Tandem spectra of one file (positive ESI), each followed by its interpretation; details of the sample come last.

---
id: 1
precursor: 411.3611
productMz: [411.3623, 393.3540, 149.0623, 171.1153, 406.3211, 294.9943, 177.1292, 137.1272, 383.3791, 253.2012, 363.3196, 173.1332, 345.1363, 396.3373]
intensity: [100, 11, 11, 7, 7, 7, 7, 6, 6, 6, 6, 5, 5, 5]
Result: Ion formula probably C29H47O+. A better scan would help confirm this. Observed at 7.1 min.

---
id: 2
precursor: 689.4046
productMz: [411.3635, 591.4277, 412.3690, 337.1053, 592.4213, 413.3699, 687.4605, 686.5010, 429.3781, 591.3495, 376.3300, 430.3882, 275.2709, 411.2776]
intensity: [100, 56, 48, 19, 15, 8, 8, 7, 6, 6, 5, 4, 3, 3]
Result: Ion formula probably C35H62O11P+. A better scan would help confirm this. Confidence 0.87. Observed at 7.1 min.

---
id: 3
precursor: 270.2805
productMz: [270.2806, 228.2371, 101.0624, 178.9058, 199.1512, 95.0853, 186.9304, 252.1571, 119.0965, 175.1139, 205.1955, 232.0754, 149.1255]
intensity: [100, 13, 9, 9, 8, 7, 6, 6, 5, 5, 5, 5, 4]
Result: Ion formula probably C17H36NO+. A better scan would help confirm this. Observed at 7.2 min.

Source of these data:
Organism or sample type: Homo sapiens
Mass spectrometer: maXis
Material: feces
Project: Danone fermentation study
Accession: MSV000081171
